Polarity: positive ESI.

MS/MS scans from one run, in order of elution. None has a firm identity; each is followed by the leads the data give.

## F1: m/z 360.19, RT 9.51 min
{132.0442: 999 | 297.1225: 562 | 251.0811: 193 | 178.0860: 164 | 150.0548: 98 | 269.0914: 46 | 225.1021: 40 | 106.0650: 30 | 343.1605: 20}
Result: No formula scored well. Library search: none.

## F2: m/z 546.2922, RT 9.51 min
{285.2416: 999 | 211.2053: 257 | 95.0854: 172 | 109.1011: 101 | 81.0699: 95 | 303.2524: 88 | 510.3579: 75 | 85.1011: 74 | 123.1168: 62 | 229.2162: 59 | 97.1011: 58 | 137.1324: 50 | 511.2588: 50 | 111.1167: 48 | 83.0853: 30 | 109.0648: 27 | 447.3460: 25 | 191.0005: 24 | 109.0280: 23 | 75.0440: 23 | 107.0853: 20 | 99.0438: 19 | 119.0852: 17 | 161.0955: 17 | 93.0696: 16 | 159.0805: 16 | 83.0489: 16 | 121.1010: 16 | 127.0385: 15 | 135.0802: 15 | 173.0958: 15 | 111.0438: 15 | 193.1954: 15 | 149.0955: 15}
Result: Low-mass fragments fit 137.1324 C10H17+, 123.1168 C9H15+, 109.1011 C8H13+, 97.1011 C7H13+, 95.0854 C7H11+, 85.1011 C6H13+, 81.0699 C6H9+. No formula scored well. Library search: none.

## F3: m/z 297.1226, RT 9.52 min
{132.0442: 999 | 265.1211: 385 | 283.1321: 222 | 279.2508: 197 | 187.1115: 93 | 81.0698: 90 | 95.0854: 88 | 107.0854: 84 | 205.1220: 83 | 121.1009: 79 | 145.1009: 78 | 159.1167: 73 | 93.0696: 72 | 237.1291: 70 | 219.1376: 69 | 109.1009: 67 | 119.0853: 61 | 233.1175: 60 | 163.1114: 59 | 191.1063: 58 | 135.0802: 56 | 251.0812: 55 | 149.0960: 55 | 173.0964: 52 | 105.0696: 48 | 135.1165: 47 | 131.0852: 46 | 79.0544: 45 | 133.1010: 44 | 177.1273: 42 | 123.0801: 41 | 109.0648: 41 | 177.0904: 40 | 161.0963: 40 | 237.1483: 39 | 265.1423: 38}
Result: Low-mass fragments fit 163.1114 C11H15O+, 159.1167 C12H15+, 149.0960 C10H13O+, 135.0802 C9H11O+, 121.1009 C9H13+, 119.0853 C9H11+, 109.1009 C8H13+, 107.0854 C8H11+, 95.0854 C7H11+, 93.0696 C7H9+, 81.0698 C6H9+. No formula scored well. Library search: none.

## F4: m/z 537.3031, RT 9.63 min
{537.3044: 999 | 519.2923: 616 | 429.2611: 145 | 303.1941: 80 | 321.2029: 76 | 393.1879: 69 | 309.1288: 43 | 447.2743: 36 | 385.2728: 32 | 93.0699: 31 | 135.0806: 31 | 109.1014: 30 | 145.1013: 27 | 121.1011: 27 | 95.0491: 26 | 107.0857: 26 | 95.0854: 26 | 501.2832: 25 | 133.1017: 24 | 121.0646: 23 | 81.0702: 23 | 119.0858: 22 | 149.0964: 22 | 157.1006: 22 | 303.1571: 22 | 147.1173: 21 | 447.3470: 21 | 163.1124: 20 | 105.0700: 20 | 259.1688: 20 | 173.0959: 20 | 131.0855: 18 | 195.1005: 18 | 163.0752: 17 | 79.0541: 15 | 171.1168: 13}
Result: Low-mass fragments fit 135.0806 C9H11O+, 93.0699 C7H9+. No formula scored well. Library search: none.

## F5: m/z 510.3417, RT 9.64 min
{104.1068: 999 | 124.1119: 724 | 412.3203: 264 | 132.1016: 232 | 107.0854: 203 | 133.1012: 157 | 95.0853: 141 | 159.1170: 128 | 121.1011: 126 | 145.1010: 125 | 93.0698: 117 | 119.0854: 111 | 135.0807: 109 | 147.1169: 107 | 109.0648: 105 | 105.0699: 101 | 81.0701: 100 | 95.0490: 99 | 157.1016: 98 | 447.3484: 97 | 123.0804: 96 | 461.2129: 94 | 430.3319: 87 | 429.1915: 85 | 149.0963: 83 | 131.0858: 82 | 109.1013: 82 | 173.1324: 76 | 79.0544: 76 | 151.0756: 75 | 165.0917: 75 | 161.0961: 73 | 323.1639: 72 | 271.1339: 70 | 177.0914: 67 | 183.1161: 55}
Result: Low-mass fragments fit 173.1324 C13H17+, 159.1170 C12H15+, 157.1016 C12H13+, 151.0756 C9H11O2+, 149.0963 C10H13O+, 147.1169 C11H15+, 135.0807 C9H11O+, 132.1016 C6H14NO2+, 131.0858 C10H11+, 124.1119 C8H14N+, 123.0804 C8H11O+, 121.1011 C9H13+, 119.0854 C9H11+, 109.1013 C8H13+, 109.0648 C7H9O+, 107.0854 C8H11+, 105.0699 C8H9+, 104.1068 C5H14NO+, 95.0853 C7H11+, 95.0490 C6H7O+, 93.0698 C7H9+, 81.0701 C6H9+, 79.0544 C6H7+. No formula scored well. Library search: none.

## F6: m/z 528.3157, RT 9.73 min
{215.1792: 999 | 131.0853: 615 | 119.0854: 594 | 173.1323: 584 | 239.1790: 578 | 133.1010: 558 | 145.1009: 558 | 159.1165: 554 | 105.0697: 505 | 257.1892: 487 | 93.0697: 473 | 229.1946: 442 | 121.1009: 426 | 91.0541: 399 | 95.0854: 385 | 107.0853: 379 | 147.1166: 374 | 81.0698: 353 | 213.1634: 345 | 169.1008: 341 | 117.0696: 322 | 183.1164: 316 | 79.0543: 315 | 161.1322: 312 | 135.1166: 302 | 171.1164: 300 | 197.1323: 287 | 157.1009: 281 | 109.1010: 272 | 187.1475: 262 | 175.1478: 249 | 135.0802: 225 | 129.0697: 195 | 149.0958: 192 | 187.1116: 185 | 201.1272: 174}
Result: Low-mass fragments fit 173.1323 C13H17+, 171.1164 C13H15+, 169.1008 C13H13+, 161.1322 C12H17+, 159.1165 C12H15+, 157.1009 C12H13+, 149.0958 C10H13O+, 147.1166 C11H15+, 135.1166 C10H15+, 135.0802 C9H11O+, 131.0853 C10H11+, 129.0697 C10H9+, 121.1009 C9H13+, 119.0854 C9H11+, 117.0696 C9H9+, 109.1010 C8H13+, 107.0853 C8H11+, 105.0697 C8H9+, 95.0854 C7H11+, 93.0697 C7H9+, 91.0541 C7H7+, 81.0698 C6H9+, 79.0543 C6H7+. No formula scored well. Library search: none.

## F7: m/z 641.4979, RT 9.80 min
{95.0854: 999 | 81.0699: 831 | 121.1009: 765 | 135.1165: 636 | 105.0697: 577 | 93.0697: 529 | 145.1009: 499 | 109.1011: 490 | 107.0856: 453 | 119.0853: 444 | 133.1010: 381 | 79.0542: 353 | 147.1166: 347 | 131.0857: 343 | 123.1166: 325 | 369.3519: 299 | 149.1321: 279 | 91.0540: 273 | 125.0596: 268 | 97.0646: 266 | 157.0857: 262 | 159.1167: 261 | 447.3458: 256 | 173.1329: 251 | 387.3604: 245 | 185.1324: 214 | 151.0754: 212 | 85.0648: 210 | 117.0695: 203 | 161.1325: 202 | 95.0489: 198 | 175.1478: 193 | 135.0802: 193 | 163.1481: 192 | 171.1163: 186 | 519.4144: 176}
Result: Low-mass fragments fit 173.1329 C13H17+, 171.1163 C13H15+, 163.1481 C12H19+, 161.1325 C12H17+, 159.1167 C12H15+, 157.0857 C8H13O3+, 151.0754 C9H11O2+, 149.1321 C11H17+, 147.1166 C11H15+, 135.1165 C10H15+, 135.0802 C9H11O+, 131.0857 C10H11+, 125.0596 C7H9O2+, 123.1166 C9H15+, 121.1009 C9H13+, 119.0853 C9H11+, 117.0695 C9H9+, 109.1011 C8H13+, 107.0856 C8H11+, 105.0697 C8H9+, 97.0646 C6H9O+, 95.0854 C7H11+, 95.0489 C6H7O+, 93.0697 C7H9+, 91.0540 C7H7+, 85.0648 C5H9O+, 81.0699 C6H9+, 79.0542 C6H7+. No formula scored well. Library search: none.

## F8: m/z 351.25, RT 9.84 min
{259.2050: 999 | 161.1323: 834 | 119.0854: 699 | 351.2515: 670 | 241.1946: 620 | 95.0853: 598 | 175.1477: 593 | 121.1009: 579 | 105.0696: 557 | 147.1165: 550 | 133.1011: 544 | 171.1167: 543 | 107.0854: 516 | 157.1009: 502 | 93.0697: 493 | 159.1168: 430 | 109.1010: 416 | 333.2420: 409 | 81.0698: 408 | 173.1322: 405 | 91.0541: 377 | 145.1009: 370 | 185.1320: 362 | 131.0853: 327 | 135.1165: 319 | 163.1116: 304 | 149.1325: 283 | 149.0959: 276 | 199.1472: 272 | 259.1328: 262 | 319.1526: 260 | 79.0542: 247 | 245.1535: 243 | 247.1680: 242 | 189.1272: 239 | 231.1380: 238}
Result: Low-mass fragments fit 149.1325 C11H17+, 149.0959 C10H13O+, 147.1165 C11H15+, 135.1165 C10H15+, 131.0853 C10H11+, 121.1009 C9H13+, 119.0854 C9H11+, 109.1010 C8H13+, 107.0854 C8H11+, 105.0696 C8H9+, 95.0853 C7H11+, 93.0697 C7H9+, 91.0541 C7H7+, 81.0698 C6H9+, 79.0542 C6H7+. No formula scored well. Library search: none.

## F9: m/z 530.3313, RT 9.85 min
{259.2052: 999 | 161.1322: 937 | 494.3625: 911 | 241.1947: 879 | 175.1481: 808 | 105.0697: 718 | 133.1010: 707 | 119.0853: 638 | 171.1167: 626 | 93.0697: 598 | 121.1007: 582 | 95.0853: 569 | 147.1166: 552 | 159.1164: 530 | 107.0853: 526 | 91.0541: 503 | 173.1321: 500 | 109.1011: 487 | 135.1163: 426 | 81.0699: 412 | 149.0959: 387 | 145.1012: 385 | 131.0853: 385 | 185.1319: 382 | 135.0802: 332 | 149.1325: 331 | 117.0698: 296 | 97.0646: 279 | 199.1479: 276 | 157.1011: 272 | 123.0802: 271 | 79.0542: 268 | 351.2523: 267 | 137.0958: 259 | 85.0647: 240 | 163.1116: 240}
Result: Low-mass fragments fit 173.1321 C13H17+, 171.1167 C13H15+, 163.1116 C11H15O+, 161.1322 C12H17+, 159.1164 C12H15+, 157.1011 C12H13+, 149.1325 C11H17+, 149.0959 C10H13O+, 147.1166 C11H15+, 137.0958 C9H13O+, 135.1163 C10H15+, 135.0802 C9H11O+, 131.0853 C10H11+, 123.0802 C8H11O+, 121.1007 C9H13+, 119.0853 C9H11+, 117.0698 C9H9+, 109.1011 C8H13+, 107.0853 C8H11+, 105.0697 C8H9+, 97.0646 C6H9O+, 95.0853 C7H11+, 93.0697 C7H9+, 91.0541 C7H7+, 85.0647 C5H9O+, 81.0699 C6H9+, 79.0542 C6H7+. No formula scored well. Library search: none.

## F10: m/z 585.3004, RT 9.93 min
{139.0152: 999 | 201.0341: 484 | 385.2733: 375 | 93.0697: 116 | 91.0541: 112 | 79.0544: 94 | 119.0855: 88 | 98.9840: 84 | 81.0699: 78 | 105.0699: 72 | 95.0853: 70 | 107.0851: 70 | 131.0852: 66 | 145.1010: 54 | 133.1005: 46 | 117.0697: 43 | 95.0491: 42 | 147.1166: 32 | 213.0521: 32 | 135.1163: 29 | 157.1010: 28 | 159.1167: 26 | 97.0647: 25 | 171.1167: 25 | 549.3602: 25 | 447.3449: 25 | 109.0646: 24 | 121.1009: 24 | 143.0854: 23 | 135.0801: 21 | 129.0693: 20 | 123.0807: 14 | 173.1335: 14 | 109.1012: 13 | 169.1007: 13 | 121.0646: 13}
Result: Low-mass fragments fit 131.0852 C10H11+, 119.0855 C9H11+, 107.0851 C8H11+, 105.0699 C8H9+, 95.0853 C7H11+, 93.0697 C7H9+, 91.0541 C7H7+, 81.0699 C6H9+, 79.0544 C6H7+. No formula scored well. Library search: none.

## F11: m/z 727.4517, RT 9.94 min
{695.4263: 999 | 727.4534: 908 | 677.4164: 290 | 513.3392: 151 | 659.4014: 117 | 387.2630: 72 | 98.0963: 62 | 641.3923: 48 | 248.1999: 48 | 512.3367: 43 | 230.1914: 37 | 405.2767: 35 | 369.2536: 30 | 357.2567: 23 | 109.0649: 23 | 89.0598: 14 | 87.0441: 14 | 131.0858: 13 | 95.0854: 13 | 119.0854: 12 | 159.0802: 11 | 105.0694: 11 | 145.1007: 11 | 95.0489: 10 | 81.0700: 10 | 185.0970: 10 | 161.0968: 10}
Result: Low-mass fragments fit 98.0963 C6H12N+. No formula scored well. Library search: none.

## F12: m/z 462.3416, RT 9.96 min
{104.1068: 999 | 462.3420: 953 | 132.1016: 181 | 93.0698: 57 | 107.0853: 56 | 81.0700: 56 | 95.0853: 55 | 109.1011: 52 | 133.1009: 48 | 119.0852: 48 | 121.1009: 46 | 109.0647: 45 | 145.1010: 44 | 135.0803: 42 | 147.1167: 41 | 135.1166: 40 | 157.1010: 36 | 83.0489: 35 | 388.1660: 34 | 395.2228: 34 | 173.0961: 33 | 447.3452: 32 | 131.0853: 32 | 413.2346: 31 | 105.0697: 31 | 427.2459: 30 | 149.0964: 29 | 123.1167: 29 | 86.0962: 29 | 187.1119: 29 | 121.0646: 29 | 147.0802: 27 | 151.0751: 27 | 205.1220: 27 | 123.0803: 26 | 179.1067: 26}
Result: Low-mass fragments fit 132.1016 C6H14NO2+, 109.1011 C8H13+, 107.0853 C8H11+, 104.1068 C5H14NO+, 95.0853 C7H11+, 93.0698 C7H9+, 81.0700 C6H9+. No formula scored well. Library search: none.

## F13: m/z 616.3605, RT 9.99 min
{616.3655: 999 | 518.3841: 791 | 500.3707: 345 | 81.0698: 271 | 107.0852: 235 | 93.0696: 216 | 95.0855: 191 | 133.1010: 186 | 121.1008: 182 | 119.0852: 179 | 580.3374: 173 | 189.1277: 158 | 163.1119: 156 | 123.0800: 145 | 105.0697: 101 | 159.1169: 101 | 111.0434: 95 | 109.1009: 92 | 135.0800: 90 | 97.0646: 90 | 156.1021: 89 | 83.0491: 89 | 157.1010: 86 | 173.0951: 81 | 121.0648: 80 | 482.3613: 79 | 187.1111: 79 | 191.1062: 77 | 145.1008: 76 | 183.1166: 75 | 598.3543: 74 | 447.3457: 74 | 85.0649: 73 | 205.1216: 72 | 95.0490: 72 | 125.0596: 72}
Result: Low-mass fragments fit 163.1119 C11H15O+, 159.1169 C12H15+, 157.1010 C12H13+, 156.1021 C8H14NO2+, 135.0800 C9H11O+, 125.0596 C7H9O2+, 123.0800 C8H11O+, 121.1008 C9H13+, 121.0648 C8H9O+, 119.0852 C9H11+, 109.1009 C8H13+, 107.0852 C8H11+, 105.0697 C8H9+, 97.0646 C6H9O+, 95.0855 C7H11+, 95.0490 C6H7O+, 93.0696 C7H9+, 85.0649 C5H9O+, 83.0491 C5H7O+, 81.0698 C6H9+. No formula scored well. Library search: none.

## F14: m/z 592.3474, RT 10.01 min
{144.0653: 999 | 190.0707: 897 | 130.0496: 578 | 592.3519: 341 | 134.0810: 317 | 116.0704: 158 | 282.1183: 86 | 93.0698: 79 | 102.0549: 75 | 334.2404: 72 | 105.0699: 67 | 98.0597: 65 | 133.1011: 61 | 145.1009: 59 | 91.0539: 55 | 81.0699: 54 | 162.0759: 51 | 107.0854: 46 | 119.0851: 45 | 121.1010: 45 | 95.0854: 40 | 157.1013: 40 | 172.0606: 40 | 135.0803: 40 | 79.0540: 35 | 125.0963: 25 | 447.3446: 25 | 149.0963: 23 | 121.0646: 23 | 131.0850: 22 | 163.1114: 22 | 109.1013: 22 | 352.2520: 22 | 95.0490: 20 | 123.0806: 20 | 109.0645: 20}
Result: Low-mass fragments fit 162.0759 C6H12NO4+, 144.0653 C6H10NO3+, 134.0810 C5H12NO3+, 130.0496 C5H8NO3+, 116.0704 C5H10NO2+, 105.0699 C8H9+, 102.0549 C4H8NO2+, 98.0597 C5H8NO+, 93.0698 C7H9+, 91.0539 C7H7+, 81.0699 C6H9+. No formula scored well. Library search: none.

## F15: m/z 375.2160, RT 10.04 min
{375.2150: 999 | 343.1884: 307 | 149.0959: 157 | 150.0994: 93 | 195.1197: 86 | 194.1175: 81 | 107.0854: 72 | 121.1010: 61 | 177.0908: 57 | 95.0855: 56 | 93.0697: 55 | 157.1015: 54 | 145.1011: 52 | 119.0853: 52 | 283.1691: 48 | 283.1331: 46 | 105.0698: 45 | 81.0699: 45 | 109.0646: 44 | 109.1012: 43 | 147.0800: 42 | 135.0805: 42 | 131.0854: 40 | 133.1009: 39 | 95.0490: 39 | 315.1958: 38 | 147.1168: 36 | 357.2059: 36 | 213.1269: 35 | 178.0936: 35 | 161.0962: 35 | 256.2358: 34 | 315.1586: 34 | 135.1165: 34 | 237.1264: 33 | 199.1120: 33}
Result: Low-mass fragments fit 157.1015 C12H13+, 149.0959 C10H13O+, 147.1168 C11H15+, 135.1165 C10H15+, 135.0805 C9H11O+, 131.0854 C10H11+, 121.1010 C9H13+, 119.0853 C9H11+, 109.1012 C8H13+, 109.0646 C7H9O+, 107.0854 C8H11+, 105.0698 C8H9+, 95.0855 C7H11+, 95.0490 C6H7O+, 93.0697 C7H9+, 81.0699 C6H9+. No formula scored well. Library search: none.

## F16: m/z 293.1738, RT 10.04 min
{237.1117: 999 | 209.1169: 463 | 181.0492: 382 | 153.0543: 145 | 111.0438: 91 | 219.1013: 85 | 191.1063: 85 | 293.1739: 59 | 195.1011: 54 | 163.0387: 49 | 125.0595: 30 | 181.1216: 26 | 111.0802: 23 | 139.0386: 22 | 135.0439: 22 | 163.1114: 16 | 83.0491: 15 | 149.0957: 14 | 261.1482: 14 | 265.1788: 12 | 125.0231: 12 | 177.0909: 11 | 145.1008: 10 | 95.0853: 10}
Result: Low-mass fragments fit 153.0543 C8H9O3+, 111.0438 C6H7O2+. No formula scored well. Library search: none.
